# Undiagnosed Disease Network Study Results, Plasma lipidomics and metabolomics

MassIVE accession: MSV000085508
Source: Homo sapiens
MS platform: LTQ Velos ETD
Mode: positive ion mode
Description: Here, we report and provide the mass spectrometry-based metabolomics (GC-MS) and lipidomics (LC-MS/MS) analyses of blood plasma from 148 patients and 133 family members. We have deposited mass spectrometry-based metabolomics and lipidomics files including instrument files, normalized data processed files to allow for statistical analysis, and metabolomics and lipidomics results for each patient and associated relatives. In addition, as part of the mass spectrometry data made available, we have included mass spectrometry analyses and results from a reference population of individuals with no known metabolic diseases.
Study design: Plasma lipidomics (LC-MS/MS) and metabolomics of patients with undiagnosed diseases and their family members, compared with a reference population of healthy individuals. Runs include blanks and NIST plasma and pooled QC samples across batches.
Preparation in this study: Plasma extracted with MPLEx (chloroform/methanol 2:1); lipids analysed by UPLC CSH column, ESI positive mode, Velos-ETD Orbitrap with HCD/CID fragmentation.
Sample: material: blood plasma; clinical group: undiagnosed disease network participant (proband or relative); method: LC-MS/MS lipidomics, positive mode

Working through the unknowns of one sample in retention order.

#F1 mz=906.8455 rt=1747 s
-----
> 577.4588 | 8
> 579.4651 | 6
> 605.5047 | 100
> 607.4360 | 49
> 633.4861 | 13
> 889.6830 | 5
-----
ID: Ion formula C57H112NO6+; adduct and structure open. This scan alone may not settle the call. Much of the strong signal is not assigned to this ion.

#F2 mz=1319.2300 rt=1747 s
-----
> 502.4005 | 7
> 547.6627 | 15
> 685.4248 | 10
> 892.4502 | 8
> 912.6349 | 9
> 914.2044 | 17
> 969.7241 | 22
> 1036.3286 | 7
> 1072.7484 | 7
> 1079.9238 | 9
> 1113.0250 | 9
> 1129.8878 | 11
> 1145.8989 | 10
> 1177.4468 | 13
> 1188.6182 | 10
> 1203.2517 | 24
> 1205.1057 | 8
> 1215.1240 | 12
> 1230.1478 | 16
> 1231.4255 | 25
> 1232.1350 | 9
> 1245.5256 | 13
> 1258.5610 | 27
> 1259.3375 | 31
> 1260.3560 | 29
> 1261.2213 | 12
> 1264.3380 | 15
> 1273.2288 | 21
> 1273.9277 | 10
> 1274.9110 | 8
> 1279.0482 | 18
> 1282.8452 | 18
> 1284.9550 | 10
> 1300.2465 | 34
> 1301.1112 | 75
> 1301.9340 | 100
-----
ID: Ion formula probably C90H160NO4+. Another ion of the same compound would help confirm this.

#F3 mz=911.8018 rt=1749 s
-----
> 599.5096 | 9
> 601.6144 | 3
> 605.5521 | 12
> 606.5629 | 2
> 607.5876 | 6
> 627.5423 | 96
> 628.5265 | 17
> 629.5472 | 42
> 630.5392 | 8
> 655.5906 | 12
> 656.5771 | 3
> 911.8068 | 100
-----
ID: Ion formula C57H108NaO6+; adduct and structure open. This scan alone may not settle the call.

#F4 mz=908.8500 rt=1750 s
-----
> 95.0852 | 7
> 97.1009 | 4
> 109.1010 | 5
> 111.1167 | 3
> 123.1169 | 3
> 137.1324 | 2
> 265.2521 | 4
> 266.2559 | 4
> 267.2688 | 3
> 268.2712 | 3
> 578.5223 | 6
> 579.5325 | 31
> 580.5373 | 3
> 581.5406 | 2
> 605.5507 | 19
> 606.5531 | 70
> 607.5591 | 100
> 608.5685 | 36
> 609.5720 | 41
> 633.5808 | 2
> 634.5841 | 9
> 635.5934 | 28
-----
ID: Ion formula probably C57H112NO6+. The selected precursor is its M+2 isotope peak.

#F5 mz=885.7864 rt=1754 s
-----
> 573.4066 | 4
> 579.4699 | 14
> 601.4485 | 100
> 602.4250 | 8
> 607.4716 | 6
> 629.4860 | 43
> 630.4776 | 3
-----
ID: Ion formula C55H106NaO6+; adduct and structure open. This scan alone may not settle the call. Much of the strong signal is not assigned to this ion.

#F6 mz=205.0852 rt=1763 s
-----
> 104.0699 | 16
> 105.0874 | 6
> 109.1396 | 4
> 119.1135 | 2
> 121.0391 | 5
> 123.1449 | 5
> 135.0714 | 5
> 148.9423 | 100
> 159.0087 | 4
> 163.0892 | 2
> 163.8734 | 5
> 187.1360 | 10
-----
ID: Ion formula probably C12H13O3+. This scan alone may not settle the call. Much of the strong signal is not assigned to this ion.

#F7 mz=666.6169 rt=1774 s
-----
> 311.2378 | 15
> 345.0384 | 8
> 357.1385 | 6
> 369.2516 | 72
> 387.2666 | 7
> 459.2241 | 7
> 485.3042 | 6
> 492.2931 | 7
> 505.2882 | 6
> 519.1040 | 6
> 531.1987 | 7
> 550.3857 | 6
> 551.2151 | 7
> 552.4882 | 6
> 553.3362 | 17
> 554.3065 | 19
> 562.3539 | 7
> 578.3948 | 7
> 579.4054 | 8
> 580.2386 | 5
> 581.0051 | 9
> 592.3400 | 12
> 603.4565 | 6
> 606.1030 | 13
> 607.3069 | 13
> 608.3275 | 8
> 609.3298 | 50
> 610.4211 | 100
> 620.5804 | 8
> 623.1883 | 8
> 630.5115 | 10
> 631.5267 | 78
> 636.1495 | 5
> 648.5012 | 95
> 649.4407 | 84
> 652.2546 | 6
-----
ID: Ion formula probably C45H80NO2+. This scan alone may not settle the call. Much of the strong signal is not assigned to this ion.

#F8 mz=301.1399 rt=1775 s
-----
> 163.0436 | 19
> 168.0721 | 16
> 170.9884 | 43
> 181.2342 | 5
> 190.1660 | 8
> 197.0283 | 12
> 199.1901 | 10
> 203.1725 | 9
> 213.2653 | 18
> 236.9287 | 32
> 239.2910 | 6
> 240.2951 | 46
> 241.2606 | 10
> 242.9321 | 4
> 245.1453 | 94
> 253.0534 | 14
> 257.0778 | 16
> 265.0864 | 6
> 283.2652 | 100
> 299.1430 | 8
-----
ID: Ion formula probably C16H22NaO4+. This scan alone may not settle the call.

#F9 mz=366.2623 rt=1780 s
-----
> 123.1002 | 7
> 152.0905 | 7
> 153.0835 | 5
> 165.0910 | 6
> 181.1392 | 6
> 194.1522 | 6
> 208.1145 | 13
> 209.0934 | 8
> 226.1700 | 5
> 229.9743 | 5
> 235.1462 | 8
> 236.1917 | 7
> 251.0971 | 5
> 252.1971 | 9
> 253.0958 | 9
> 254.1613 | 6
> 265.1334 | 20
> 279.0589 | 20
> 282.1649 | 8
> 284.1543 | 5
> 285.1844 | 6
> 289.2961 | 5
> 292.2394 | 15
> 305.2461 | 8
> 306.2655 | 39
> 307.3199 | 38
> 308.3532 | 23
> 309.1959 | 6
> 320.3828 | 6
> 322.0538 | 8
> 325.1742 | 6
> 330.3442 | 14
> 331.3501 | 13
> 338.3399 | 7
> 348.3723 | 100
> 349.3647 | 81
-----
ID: Ion formula probably C21H36NO4+. This scan alone may not settle the call. Much of the strong signal is not assigned to this ion.

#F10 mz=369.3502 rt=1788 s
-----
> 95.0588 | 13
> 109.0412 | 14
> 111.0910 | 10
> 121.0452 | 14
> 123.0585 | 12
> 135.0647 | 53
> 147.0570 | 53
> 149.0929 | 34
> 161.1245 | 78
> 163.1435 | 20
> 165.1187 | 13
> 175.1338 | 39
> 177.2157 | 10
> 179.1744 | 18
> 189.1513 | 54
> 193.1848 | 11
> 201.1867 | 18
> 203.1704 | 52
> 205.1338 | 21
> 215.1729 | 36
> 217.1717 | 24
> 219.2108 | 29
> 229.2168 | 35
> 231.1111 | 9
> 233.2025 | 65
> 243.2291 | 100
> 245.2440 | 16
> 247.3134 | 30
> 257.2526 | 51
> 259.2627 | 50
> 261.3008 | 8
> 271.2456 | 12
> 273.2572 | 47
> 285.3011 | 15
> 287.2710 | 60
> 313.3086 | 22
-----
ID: Ion formula C27H45+; adduct and structure open. This scan alone may not settle the call. Much of the strong signal is not assigned to this ion.

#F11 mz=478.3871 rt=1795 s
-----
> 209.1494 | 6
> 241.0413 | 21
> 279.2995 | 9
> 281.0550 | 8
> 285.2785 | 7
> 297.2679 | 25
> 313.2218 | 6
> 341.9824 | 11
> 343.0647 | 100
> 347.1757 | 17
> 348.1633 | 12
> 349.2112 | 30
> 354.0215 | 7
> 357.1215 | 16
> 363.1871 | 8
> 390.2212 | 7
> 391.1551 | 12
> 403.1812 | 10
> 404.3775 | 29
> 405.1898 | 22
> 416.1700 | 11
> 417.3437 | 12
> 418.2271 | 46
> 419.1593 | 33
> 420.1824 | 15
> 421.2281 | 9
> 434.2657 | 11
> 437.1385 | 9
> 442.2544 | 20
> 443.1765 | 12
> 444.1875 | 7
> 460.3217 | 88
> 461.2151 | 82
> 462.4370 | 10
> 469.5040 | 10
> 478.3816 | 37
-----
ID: Ion formula probably C29H52NO4+. This scan alone may not settle the call. Much of the strong signal is not assigned to this ion.

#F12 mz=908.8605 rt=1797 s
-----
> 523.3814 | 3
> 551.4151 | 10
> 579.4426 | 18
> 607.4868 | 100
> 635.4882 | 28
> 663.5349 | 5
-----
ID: Ion formula C57H114NO6+; adduct and structure open. This scan alone may not settle the call. Much of the strong signal is not assigned to this ion.

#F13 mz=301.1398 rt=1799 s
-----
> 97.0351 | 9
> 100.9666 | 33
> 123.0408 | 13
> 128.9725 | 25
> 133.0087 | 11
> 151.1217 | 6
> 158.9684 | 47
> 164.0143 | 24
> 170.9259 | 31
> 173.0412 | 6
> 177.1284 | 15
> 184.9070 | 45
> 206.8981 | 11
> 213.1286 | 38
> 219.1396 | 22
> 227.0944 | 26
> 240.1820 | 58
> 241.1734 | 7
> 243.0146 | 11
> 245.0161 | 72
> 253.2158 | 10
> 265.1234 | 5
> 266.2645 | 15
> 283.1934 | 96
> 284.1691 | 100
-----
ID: Ion formula probably C16H22NaO4+. This scan alone may not settle the call.

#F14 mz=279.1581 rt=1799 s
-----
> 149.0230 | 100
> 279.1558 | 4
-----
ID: Ion C16H23O4+, likely [M+H]+ of C16H22O4; structure open.
Annotated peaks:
  149.0230 C8H5O3+
  279.1558 precursor
Possible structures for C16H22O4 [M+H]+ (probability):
  Dibutyl phthalate, CCCCOC(=O)c1ccccc1C(=O)OCCCC: 27%
  Diisobutyl phthalate, CC(C)COC(=O)c1ccccc1C(=O)OCC(C)C: 7%
  Octyl hydrogen phthalate, CCCCCCCCOC(=O)c1ccccc1C(=O)O: 7%
  other: 59%

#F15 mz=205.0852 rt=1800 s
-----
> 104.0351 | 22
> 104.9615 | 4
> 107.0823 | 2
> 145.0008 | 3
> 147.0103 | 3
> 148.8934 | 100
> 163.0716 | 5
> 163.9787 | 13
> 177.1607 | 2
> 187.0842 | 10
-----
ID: Ion formula probably C12H13O3+. This scan alone may not settle the call. Much of the strong signal is not assigned to this ion.

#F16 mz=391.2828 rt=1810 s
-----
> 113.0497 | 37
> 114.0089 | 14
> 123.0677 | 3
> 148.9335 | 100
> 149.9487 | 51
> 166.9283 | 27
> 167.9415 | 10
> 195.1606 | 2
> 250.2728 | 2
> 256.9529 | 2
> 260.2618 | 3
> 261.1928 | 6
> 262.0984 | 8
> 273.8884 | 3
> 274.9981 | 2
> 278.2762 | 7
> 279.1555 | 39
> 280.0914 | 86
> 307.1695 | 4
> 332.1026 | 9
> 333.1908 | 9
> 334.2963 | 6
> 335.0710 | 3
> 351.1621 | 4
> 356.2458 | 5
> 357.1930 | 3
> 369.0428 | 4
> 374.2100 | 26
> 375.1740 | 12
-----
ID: Ion formula probably C24H39O4+. This scan alone may not settle the call. Much of the strong signal is not assigned to this ion.
